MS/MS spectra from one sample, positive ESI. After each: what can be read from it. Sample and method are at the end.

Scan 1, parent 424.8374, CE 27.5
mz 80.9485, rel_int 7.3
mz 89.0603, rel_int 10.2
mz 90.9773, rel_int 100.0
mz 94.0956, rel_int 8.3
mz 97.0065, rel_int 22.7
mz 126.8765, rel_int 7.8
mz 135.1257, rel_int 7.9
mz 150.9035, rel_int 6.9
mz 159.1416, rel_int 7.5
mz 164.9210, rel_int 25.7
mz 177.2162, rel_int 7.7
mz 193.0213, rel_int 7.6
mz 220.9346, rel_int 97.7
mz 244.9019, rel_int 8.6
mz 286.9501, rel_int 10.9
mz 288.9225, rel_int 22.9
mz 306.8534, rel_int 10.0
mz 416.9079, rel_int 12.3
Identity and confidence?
Likely inorganic or metal-containing ion. The spectrum may be mixed. It comes off at 34.4 min.

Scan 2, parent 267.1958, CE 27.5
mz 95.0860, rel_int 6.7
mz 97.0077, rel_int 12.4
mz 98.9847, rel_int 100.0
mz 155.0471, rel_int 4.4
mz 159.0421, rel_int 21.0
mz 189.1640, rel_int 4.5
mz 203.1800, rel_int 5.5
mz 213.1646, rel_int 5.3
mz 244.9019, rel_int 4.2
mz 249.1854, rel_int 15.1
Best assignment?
Ion formula probably C16H27O3+. The call may need more than this one scan. Some main peaks are unassigned, so the spectrum may be mixed. The spectrum may be mixed. It comes off at 34.4 min.

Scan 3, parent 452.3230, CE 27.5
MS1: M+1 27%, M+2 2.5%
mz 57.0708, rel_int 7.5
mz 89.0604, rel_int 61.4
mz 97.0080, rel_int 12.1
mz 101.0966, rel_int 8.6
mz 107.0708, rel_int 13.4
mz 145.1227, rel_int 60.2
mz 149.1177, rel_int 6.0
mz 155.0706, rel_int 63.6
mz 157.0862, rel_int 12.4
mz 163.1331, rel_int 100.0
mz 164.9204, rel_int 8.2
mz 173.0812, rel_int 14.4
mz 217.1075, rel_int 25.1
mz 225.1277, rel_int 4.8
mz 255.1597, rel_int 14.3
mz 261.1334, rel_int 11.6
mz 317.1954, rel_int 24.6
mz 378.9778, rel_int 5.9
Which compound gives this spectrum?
Tentatively Bis[2-(2-butoxyethoxy)ethyl] hexandioate, CCCCOCCOCCOC(=O)CCCCC(=O)OCCOCCOCCCC (C22H42O8, [M+NH4]+). It comes off at 34.4 min.
Ranked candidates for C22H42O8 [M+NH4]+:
- Bis[2-(2-butoxyethoxy)ethyl] hexandioate, CCCCOCCOCCOC(=O)CCCCC(=O)OCCOCCOCCCC 0.69
- something else 0.31
Peak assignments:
- m/z 57.0708 C4H9+
- m/z 89.0604 C4H9O2+
- m/z 101.0966 C6H13O+
- m/z 107.0708 C4H11O3+
- m/z 145.1227 C8H17O2+
- m/z 149.1177 C7H17O3+
- m/z 155.0706 C8H11O3+
- m/z 157.0862 C8H13O3+
- m/z 163.1331 C8H19O3+
- m/z 173.0812 C8H13O4+
- m/z 217.1075 C10H17O5+
- m/z 225.1277 C16H17O+

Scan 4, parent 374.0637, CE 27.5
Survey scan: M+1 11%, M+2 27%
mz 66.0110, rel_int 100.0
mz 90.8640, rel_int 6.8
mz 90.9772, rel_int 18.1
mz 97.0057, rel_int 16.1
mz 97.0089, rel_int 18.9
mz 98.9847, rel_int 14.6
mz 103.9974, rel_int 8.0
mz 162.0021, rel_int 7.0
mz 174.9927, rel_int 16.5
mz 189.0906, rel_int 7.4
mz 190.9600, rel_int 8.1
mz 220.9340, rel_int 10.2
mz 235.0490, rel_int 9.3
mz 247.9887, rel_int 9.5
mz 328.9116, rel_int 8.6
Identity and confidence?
Likely inorganic or metal-containing ion. This scan alone may not settle the call. It comes off at 34.4 min.

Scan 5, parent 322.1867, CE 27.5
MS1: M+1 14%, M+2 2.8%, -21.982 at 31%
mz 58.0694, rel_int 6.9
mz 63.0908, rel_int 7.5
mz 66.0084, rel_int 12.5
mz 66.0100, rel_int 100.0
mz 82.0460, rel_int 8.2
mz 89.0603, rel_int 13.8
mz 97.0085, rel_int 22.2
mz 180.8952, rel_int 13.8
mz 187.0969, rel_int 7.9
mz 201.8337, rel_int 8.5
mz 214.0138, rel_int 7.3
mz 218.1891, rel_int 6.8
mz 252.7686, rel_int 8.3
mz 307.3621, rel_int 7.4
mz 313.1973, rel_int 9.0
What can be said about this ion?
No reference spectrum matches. Formula: undetermined. By mass alone: 89.0603 C4H9O2+. It comes off at 34.4 min.

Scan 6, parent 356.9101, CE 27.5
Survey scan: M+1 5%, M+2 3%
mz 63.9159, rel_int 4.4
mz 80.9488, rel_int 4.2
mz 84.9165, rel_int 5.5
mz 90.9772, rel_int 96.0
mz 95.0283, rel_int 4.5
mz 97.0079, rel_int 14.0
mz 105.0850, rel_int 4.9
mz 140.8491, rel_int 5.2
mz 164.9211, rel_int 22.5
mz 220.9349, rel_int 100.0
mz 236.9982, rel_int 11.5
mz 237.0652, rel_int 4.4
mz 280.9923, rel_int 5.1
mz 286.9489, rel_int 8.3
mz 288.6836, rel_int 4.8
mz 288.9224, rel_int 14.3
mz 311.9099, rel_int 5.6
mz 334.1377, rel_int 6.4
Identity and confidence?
Likely inorganic or metal-containing ion. This scan alone may not settle the call. It comes off at 34.4 min.

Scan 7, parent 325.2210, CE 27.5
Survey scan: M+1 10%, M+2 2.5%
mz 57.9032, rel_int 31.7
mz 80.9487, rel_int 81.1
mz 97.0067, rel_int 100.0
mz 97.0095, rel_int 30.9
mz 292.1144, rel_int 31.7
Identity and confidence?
The ion is C18H30NO4+. What was isolated is the M+1 isotope of that ion. It comes off at 34.4 min.

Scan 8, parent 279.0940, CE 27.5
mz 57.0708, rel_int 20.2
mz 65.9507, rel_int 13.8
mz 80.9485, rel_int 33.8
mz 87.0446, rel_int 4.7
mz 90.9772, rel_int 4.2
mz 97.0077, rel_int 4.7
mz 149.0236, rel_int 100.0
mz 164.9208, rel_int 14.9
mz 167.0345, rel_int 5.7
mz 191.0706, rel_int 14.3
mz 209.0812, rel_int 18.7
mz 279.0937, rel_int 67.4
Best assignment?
Ion formula probably C18H16OP+. Some main peaks are unassigned, so the spectrum may be mixed. The spectrum may be mixed. It comes off at 34.5 min.

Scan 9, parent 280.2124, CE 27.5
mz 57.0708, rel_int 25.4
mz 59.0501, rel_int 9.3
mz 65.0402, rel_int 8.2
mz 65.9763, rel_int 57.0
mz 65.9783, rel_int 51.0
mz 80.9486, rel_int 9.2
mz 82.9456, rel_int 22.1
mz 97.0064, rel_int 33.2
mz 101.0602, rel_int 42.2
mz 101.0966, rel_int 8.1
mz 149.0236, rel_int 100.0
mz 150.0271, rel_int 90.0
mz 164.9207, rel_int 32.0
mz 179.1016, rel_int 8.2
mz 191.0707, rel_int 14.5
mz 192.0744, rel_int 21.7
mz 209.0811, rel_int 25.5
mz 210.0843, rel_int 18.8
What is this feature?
Ion formula probably C13H30NO5+. Some main peaks are unassigned, so the spectrum may be mixed. The spectrum may be mixed. It comes off at 34.5 min.

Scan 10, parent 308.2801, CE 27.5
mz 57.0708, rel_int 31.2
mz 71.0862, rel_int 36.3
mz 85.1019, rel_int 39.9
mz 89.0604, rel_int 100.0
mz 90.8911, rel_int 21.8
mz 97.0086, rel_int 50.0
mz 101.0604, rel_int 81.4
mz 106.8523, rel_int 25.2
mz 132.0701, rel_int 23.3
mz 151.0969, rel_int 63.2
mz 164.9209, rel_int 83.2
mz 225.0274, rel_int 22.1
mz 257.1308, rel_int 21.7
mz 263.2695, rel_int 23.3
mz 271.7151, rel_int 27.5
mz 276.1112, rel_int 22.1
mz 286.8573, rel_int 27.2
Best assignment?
Ion formula probably C16H38NO4+. The call may need more than this one scan. The spectrum may be mixed. It comes off at 34.5 min.
Ranked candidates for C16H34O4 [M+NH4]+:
- 2-[2-(2-decoxyethoxy)ethoxy]ethanol, CCCCCCCCCCOCCOCCOCCO 0.28
- 2-[2-(2-decan-2-yloxyethoxy)ethoxy]ethanol, CCCCCCCCC(C)OCCOCCOCCO 0.13
- something else 0.59
Peak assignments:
- m/z 57.0708 C4H9+
- m/z 71.0862 C5H11+
- m/z 85.1019 C6H13+
- m/z 101.0604 C5H9O2+
- m/z 151.0969 C6H15O4+

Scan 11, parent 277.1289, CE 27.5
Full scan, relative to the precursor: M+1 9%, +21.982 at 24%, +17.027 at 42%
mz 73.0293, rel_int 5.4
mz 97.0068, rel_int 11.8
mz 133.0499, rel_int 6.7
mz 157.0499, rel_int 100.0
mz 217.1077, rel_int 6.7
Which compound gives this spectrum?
[M+H]+ of C12H20O7, probably Triethyl citrate, CCOC(=O)CC(O)(CC(=O)OCC)C(=O)OCC. It comes off at 34.5 min.
Ranked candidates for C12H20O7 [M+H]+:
- Triethyl citrate, CCOC(=O)CC(O)(CC(=O)OCC)C(=O)OCC 0.83
- something else 0.17
Peak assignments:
- m/z 73.0293 C3H5O2+
- m/z 133.0499 C5H9O4+
- m/z 157.0499 C7H9O4+
- m/z 217.1077 C10H17O5+

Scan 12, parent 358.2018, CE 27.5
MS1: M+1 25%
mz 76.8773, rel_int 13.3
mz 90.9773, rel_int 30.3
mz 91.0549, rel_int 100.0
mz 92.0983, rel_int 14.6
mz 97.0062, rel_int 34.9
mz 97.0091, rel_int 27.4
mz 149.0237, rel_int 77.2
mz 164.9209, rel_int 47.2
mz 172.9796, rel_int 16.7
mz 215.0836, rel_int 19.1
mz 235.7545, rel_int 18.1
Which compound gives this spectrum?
Ion formula probably C21H28NO4+. This scan alone may not settle the call. Some main peaks are unassigned, so the spectrum may be mixed. It comes off at 34.5 min.

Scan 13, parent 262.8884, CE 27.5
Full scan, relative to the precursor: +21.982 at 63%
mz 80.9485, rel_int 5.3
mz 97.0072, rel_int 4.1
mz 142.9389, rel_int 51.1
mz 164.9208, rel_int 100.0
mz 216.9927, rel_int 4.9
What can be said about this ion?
Likely inorganic or metal-containing ion. It comes off at 34.5 min.

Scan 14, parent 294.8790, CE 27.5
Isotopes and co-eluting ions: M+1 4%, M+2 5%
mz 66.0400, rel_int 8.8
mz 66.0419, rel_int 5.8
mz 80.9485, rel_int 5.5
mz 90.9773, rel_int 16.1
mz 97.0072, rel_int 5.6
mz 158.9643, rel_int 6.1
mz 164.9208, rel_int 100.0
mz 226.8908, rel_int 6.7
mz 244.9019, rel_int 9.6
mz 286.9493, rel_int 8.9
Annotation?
Likely inorganic or metal-containing ion. It comes off at 34.5 min.

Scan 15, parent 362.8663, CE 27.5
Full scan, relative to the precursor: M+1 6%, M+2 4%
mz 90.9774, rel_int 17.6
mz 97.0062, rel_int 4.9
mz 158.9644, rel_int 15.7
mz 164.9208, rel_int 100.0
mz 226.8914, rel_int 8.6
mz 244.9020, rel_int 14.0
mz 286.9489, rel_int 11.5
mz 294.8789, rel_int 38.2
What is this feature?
Likely inorganic or metal-containing ion. It comes off at 34.5 min.

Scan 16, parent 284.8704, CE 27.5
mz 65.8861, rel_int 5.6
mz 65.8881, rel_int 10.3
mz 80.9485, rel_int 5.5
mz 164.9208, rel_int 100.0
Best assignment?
Likely inorganic or metal-containing ion. The spectrum may be mixed. It comes off at 34.5 min.

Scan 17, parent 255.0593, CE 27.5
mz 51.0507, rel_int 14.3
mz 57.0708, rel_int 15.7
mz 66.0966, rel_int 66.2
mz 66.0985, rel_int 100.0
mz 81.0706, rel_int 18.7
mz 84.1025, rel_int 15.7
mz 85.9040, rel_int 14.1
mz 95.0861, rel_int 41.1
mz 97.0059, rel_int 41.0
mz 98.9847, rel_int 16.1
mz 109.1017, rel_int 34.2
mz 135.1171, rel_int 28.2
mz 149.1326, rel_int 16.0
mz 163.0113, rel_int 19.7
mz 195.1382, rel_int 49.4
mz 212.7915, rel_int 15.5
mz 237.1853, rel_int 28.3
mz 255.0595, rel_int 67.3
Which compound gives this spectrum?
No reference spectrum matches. Formula: undetermined. The spectrum may be mixed. It comes off at 34.5 min.

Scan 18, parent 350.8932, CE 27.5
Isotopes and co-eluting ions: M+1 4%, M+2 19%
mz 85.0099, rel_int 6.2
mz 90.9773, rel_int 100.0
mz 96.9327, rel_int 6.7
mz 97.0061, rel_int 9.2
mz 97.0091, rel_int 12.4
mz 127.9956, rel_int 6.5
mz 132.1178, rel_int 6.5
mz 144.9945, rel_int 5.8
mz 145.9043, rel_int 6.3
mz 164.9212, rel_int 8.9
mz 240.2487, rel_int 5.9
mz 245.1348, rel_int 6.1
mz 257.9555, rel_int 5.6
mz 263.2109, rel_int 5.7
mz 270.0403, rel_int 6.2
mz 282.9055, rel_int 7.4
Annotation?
Likely inorganic or metal-containing ion. This scan alone may not settle the call. It comes off at 34.5 min.

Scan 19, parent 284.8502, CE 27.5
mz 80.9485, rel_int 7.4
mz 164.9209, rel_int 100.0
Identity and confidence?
Likely inorganic or metal-containing ion. The spectrum may be mixed. It comes off at 34.6 min.

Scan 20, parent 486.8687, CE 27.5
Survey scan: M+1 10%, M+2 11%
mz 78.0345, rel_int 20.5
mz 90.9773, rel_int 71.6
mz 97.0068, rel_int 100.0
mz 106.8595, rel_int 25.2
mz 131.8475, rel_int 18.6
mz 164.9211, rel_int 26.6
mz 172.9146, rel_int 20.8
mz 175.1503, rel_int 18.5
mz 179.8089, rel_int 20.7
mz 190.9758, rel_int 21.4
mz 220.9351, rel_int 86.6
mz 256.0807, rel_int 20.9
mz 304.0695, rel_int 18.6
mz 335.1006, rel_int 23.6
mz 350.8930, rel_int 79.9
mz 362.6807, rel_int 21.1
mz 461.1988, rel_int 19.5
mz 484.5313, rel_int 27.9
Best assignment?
Likely inorganic or metal-containing ion. It comes off at 34.6 min.

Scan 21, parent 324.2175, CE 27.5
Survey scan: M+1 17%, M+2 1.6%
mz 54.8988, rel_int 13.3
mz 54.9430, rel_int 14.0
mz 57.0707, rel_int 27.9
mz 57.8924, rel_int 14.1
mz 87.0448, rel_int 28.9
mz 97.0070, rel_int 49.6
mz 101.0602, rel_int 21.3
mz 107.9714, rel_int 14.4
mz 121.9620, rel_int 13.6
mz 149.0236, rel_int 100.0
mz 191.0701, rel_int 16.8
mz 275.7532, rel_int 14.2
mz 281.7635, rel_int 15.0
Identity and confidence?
Ion C18H30NO4+, likely [M+NH4]+ of C18H26O4; structure open. Likely class: Benzene and substituted derivatives. This scan alone may not settle the call. It comes off at 34.6 min.
Peak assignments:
- m/z 57.0707 C4H9+
- m/z 87.0448 C4H7O2+
- m/z 101.0602 C5H9O2+
- m/z 149.0236 C8H5O3+

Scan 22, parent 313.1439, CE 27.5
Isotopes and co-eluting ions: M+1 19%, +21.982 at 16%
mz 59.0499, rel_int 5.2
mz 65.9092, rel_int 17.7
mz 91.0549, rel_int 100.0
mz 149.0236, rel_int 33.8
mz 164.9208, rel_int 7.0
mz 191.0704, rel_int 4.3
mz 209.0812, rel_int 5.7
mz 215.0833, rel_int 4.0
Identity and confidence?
Likely Benzyl butyl phthalate, CCCCOC(=O)c1ccccc1C(=O)OCc1ccccc1 or a close isomer (C19H20O4, [M+H]+). Likely class: Benzene and substituted derivatives. It comes off at 34.6 min.
Ranked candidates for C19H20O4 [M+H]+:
- Benzyl butyl phthalate, CCCCOC(=O)c1ccccc1C(=O)OCc1ccccc1 0.82
- something else 0.18
Peak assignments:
- m/z 59.0499 C3H7O+
- m/z 91.0549 C7H7+
- m/z 149.0236 C8H5O3+
- m/z 191.0704 C11H11O3+
- m/z 209.0812 C11H13O4+

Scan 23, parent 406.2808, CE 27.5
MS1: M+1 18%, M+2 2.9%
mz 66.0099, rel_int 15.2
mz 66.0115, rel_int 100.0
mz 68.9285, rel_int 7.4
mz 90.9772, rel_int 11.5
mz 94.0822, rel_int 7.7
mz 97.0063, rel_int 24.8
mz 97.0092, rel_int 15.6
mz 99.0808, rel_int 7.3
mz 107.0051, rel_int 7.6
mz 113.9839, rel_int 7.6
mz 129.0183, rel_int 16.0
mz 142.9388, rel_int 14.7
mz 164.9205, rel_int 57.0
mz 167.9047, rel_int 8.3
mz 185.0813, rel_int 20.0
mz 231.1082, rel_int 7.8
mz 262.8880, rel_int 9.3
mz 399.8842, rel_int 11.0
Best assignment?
Ion formula probably C20H40NO7+. The call may need more than this one scan. It comes off at 34.6 min.

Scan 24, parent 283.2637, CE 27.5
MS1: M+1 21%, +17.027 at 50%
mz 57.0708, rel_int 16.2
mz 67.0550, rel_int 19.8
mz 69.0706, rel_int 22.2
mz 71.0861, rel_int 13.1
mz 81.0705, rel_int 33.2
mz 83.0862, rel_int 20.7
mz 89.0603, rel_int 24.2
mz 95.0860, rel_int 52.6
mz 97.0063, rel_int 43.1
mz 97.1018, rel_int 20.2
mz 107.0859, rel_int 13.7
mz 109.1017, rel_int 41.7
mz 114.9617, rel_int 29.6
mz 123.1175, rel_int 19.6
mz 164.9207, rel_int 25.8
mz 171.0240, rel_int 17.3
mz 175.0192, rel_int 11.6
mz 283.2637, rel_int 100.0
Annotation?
Ion C18H35O2+, likely [M+H]+ of C18H34O2; structure open. This scan alone may not settle the call. It comes off at 34.6 min.
Peak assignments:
- m/z 57.0708 C4H9+
- m/z 67.0550 C5H7+
- m/z 69.0706 C5H9+
- m/z 71.0861 C5H11+
- m/z 81.0705 C6H9+
- m/z 83.0862 C6H11+
- m/z 95.0860 C7H11+
- m/z 97.1018 C7H13+
- m/z 107.0859 C8H11+
- m/z 109.1017 C8H13+
- m/z 123.1175 C9H15+
- m/z 283.2637 C18H35O2+ (precursor)

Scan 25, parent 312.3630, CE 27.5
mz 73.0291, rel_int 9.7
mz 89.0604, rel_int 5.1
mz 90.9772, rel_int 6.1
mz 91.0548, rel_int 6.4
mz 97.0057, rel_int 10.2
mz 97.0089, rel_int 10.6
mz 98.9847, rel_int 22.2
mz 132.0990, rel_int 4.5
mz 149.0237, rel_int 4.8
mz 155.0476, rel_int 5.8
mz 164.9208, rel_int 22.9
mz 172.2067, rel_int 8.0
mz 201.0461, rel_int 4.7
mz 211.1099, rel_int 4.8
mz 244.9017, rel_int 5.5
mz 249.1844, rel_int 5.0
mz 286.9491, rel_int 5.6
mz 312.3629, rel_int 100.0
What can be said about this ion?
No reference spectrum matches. Formula: undetermined. By mass alone: 172.2067 C11H26N+, 91.0548 C7H7+, 89.0604 C4H9O2+, 73.0291 C3H5O2+. The spectrum may be mixed. It comes off at 34.6 min.

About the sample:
Organism or sample type: Homo sapiens
Mass spectrometer: Thermo Q Exactive Orbitrap
Material: Adipocyte spheroids
Method: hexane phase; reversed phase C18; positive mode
Extract: hexane phase
Strain: TERT-hWA
Time: day 12
Treatment: adipogenic differentiation cocktail
Dataset: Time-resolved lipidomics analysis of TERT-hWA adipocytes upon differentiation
